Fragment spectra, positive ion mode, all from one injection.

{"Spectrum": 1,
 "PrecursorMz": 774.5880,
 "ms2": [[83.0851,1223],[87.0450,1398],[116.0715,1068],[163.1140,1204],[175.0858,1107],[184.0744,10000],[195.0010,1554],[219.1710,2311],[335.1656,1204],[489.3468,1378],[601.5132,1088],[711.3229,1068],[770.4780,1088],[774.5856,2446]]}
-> Small ions: 116.0715 C5H10NO2+, 87.0450 C4H7O2+, 83.0851 C6H11+. Formula: undetermined. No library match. RT 528 s.

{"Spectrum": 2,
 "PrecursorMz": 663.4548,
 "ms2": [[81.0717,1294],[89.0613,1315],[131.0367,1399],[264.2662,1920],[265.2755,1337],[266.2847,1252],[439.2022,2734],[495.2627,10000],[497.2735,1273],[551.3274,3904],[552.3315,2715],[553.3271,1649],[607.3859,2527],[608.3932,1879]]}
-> Likely formula C42H63O4P ([M+H]+, ion C42H64O4P+). RT 541 s.

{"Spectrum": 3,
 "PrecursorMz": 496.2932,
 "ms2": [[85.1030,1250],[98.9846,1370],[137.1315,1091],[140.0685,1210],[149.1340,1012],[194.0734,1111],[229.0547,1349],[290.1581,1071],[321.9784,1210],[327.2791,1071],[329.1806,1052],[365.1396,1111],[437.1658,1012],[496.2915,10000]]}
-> Tentative composition C28H44NNaO3P+. This ion alone may not settle the call. RT 542 s.

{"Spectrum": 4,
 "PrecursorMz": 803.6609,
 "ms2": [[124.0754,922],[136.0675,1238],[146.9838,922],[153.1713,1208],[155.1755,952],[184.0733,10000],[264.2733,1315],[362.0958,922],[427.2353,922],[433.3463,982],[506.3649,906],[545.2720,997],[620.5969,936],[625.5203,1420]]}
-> Tentative composition C45H92N2O7P+. RT 549 s.
Annotated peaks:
- 620.5969 = C40H78NO3+ loss of C5H14NO4P
- 506.3649 = C26H53NO6P+
- 184.0733 = C5H15NO4P+
- 146.9838 = C4H4O4P+
- 124.0754 = C7H10NO+

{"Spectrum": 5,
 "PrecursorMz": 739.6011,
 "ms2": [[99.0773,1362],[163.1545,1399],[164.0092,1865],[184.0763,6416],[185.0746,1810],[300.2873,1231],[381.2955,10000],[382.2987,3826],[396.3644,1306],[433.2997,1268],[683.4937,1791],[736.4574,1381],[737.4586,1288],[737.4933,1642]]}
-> Small ions: 163.1545 C6H19N4O+. Formula: undetermined. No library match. RT 551 s.

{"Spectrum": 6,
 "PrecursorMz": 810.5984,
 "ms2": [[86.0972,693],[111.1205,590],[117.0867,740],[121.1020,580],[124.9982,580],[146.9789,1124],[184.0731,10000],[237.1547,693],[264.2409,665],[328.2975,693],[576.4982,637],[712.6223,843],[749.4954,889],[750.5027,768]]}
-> Likely formula C46H84NO8P ([M+H]+, ion C46H85NO8P+). Likely class: Glycerophospholipids. (p = 0.97). RT 554 s.
Annotated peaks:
- 712.6223 = C46H82NO4+ loss of H3PO4
- 576.4982 = C36H66NO4+
- 184.0731 = C5H15NO4P+
- 121.1020 = C9H13+
- 86.0972 = C5H12N+

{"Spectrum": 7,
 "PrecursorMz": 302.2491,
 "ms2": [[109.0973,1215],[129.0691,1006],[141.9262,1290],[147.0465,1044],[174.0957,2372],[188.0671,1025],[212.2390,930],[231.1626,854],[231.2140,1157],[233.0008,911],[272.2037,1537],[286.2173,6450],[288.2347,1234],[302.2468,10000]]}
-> Tentative composition C20H32NO+. A better scan would help confirm this. RT 555 s.

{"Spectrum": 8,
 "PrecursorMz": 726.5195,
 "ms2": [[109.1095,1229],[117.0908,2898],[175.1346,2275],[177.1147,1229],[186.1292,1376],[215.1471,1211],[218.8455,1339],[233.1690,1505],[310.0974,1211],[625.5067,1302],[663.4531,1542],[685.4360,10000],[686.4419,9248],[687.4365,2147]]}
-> Tentative composition C39H78KNO6P+. This ion alone may not settle the call. Some main peaks are unassigned, so the spectrum may be mixed. RT 560 s.

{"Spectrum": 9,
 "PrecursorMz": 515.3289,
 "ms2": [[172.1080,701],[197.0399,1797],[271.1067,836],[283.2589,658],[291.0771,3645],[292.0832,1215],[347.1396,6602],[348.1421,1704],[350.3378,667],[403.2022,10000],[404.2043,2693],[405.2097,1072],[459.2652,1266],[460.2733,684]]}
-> Likely formula C31H47O4P ([M+H]+, ion C31H48O4P+). (p = 0.85). RT 574 s.
Structure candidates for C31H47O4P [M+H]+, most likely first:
- CC(=O)CP(=O)(Oc1ccc(C(C)(C)C)cc1C(C)(C)C)Oc1ccc(C(C)(C)C)cc1C(C)(C)C (in silico) (0.06)
- CC(C)(C)c1cc2c(c(C(C)(C)C)c1)OP(=O)(O)Oc1c(cc(C(C)(C)C)cc1C(C)(C)C)CCC2 (0.06)
- not listed (0.88)
Annotated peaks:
- 459.2652 = C27H40O4P+ loss of C4H8
- 403.2022 = C23H32O4P+ loss of C8H16
- 347.1396 = C19H24O4P+ loss of C12H24
- 291.0771 = C15H16O4P+

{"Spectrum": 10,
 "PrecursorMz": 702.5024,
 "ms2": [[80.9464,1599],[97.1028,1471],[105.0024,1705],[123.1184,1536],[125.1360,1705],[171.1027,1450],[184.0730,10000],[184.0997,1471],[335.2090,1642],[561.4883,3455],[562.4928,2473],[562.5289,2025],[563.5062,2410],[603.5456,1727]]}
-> Tentative composition C38H73NO8P+. A better scan would help confirm this. RT 577 s.

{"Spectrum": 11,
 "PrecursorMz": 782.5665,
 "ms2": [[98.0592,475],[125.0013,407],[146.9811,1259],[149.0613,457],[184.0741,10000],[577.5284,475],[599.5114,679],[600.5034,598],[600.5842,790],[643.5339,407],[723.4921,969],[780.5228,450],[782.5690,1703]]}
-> Tentative composition C42H82NNaO8P+. Likely class: Glycerophospholipids. (p = 0.66). RT 580 s.
Annotated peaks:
- 782.5690 = precursor
- 723.4921 = C39H73NaO8P+ loss of C3H9N
- 643.5339 = C41H71O5+ loss of CH11NNaO3P
- 146.9811 = C2H5NaO4P+
- 98.0592 = C5H8NO+

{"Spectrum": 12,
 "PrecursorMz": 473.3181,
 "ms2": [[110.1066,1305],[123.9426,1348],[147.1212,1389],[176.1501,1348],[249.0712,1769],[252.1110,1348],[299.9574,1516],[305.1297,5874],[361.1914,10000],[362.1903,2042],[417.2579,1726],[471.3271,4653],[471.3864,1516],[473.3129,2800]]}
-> Composition C29H46O3P+; not identified further. A better scan would help confirm this. RT 587 s.

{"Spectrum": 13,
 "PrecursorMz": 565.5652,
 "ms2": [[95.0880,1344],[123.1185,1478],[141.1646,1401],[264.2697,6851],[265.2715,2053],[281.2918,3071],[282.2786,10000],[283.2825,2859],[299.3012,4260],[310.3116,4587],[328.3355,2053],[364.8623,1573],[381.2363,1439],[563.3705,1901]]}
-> Tentative composition C36H73N2O2+. A better scan would help confirm this. Some main peaks are unassigned, so the spectrum may be mixed. RT 601 s.

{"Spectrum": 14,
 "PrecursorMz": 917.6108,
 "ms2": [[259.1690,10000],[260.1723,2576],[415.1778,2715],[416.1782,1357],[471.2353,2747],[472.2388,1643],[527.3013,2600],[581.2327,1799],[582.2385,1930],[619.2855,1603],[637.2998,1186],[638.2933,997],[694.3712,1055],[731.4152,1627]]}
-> Tentatively CC(C)(C)c1cc(CCC(=O)OCC(CO)(COC(=O)CCc2cc(C(C)(C)C)c(O)c(C(C)(C)C)c2)COC(=O)CCc2cc(C(C)(C)C)c(O)c(C(C)(C)C)c2)cc(C(C)(C)C)c1O (C56H84O10, [M+H]+). (p = 0.69). RT 606 s.
Structure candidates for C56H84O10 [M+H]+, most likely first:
- CC(C)(C)c1cc(CCC(=O)OCC(CO)(COC(=O)CCc2cc(C(C)(C)C)c(O)c(C(C)(C)C)c2)COC(=O)CCc2cc(C(C)(C)C)c(O)c(C(C)(C)C)c2)cc(C(C)(C)C)c1O (0.69)
- not listed (0.31)
Annotated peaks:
- 731.4152 = C44H59O9+ loss of C12H26O
- 637.2998 = C36H45O10+
- 619.2855 = C36H43O9+
- 527.3013 = C31H43O7+
- 415.1778 = C23H27O7+
- 259.1690 = C17H23O2+

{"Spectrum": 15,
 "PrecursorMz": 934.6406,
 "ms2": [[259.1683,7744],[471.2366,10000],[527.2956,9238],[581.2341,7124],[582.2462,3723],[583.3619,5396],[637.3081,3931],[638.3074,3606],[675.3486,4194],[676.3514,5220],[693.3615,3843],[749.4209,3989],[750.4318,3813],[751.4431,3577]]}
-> Tentative composition C56H88NO10+. This ion alone may not settle the call. (p = 0.79). RT 606 s.
Annotated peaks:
- 751.4431 = C44H63O10+ loss of C12H25N
- 749.4209 = C44H61O10+ loss of C12H27N
- 693.3615 = C40H53O10+
- 583.3619 = C35H51O7+
- 581.2341 = C32H37O10+
- 471.2366 = C27H35O7+
- 259.1683 = C17H23O2+

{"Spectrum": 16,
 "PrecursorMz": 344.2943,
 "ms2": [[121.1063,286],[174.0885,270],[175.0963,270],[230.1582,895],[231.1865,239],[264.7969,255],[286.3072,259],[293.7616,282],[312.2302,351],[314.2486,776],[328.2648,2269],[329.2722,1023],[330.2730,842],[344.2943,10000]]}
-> Tentative composition C23H38NO+. RT 616 s.

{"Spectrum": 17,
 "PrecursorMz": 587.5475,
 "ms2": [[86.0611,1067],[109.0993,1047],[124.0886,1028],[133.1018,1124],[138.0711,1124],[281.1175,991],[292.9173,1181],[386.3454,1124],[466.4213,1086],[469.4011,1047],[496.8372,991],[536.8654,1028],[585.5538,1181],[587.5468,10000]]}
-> Composition C36H72N2NaO2+; not identified further. This ion alone may not settle the call. RT 616 s.

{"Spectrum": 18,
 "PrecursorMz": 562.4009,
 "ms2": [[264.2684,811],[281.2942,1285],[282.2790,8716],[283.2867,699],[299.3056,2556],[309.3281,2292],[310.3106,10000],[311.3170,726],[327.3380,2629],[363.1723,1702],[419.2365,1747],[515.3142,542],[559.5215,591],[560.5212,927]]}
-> Tentative composition C33H57NO4P+. (p = 0.52). RT 622 s.
Structure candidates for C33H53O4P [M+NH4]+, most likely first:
- bis(2,4-ditert-butylphenyl) pentyl phosphate, CCCCCOP(=O)(Oc1ccc(C(C)(C)C)cc1C(C)(C)C)Oc1ccc(C(C)(C)C)cc1C(C)(C)C (0.12)
- not listed (0.88)
Annotated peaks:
- 419.2365 = C24H36O4P+ loss of C9H21N
- 363.1723 = C20H28O4P+ loss of C13H29N
- 310.3106 = C20H40NO+
- 282.2790 = C18H36NO+
- 264.2684 = C18H34N+

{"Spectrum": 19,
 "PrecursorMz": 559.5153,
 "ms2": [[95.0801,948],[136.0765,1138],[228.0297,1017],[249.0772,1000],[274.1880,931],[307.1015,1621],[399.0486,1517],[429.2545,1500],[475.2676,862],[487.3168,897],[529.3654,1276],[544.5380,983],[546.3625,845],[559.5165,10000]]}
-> Tentative composition C34H68N2NaO2+. This ion alone may not settle the call. RT 626 s.

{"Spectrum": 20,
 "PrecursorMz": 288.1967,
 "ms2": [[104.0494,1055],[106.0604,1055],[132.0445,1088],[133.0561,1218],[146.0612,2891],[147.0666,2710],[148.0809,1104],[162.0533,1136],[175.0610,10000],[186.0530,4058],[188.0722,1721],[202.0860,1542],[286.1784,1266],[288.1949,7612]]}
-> Composition C18H26NO2+; not identified further. RT 630 s.

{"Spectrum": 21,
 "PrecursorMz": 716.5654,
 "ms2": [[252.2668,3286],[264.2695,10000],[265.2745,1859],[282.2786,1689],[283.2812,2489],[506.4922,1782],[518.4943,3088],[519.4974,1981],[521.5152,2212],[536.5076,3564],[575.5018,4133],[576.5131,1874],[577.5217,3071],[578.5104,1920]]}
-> Likely formula C40H77NO9 ([M+H]+, ion C40H78NO9+). (p = 0.85). RT 637 s.
Annotated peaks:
- 578.5104 = C36H68NO4+ loss of C4H10O5
- 577.5217 = C37H69O4+ loss of C3H9NO5
- 575.5018 = C37H67O4+ loss of C3H11NO5
- 536.5076 = C34H66NO3+ loss of C6H12O6
- 518.4943 = C34H64NO2+ loss of C6H14O7
- 506.4922 = C33H64NO2+
- 282.2786 = C18H36NO+
- 264.2695 = C18H34N+
- 252.2668 = C17H34N+

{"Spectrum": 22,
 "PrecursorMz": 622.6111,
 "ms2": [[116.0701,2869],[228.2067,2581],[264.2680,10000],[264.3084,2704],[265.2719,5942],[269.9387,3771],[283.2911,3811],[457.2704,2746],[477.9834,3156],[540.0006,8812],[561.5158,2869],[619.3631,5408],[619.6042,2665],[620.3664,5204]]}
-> Tentatively the lipid Cer 40:1;O2 (C40H79NO3, [M+H]+). RT 652 s.

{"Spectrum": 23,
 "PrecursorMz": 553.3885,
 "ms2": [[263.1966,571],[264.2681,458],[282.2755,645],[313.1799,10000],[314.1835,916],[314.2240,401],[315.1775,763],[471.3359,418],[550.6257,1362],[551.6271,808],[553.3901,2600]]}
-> Tentative composition C30H58NaO5S+. (p = 0.59). RT 653 s.
Structure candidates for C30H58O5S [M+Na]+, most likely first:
- Didodecyl 3,3'-sulphinylbispropionate, CCCCCCCCCCCCOC(=O)CC[S+]([O-])CCC(=O)OCCCCCCCCCCCC (0.48)
- not listed (0.52)
Annotated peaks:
- 553.3901 = precursor
- 313.1799 = C15H30NaO3S+
- 263.1966 = C15H28NaO2+

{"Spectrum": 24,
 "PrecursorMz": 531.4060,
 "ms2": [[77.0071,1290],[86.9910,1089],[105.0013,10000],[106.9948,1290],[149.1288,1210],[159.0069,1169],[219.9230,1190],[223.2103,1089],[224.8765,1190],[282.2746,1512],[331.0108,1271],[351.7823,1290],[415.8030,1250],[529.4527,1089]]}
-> Tentative composition C30H59O5S+. RT 653 s.

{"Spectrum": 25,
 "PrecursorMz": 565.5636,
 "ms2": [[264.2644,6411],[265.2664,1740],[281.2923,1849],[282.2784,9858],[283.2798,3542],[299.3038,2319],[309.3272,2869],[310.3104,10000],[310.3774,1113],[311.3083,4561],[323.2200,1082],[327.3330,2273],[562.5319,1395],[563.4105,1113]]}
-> [M+H]+ of C36H72N2O2; a weak lead is N-[2-(hexadecanoylamino)ethyl]octadecanamide, CCCCCCCCCCCCCCCCCC(=O)NCCNC(=O)CCCCCCCCCCCCCCC or something close to it. (p = 0.60). RT 653 s.
Structure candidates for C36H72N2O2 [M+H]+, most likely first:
- N-[2-(hexadecanoylamino)ethyl]octadecanamide, CCCCCCCCCCCCCCCCCC(=O)NCCNC(=O)CCCCCCCCCCCCCCC (0.60)
- not listed (0.40)
Annotated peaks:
- 311.3083 = C19H39N2O+
- 310.3104 = C20H40NO+
- 309.3272 = C20H41N2+
- 299.3038 = C18H39N2O+
- 282.2784 = C18H36NO+

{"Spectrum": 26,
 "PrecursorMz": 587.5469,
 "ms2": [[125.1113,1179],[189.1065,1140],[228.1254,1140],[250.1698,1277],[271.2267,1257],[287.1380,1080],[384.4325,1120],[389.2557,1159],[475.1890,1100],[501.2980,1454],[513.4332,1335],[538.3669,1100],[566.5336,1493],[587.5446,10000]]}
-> Tentative composition C36H72N2NaO2+. This ion alone may not settle the call. RT 653 s.

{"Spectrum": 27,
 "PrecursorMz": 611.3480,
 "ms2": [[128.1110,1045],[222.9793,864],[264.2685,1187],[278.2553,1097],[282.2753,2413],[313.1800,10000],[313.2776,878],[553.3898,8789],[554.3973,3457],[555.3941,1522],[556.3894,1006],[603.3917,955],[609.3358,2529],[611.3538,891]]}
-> Formula: undetermined. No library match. RT 655 s.

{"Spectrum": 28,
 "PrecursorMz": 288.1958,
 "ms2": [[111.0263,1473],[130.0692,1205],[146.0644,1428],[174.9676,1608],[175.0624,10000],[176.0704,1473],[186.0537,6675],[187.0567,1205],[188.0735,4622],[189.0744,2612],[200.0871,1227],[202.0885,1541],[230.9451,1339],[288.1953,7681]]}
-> Composition C18H26NO2+; not identified further. Some main peaks are unassigned, so the spectrum may be mixed. RT 660 s.

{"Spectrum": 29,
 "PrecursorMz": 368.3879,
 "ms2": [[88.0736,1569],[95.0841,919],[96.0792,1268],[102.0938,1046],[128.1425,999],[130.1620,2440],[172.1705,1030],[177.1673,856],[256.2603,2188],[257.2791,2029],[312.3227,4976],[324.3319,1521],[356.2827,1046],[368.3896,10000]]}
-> Tentative composition C24H50NO+. A better scan would help confirm this. Some main peaks are unassigned, so the spectrum may be mixed. RT 661 s.

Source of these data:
Study organism: Homo sapiens
Acquired on: maXis
Preparation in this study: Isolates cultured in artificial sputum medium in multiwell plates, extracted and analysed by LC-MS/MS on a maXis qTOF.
Material: culture
Medium: artificial sputum medium
Dataset: CF Strains ASM Media
Tags: Cystic Fibrosis, isolates, pathogen
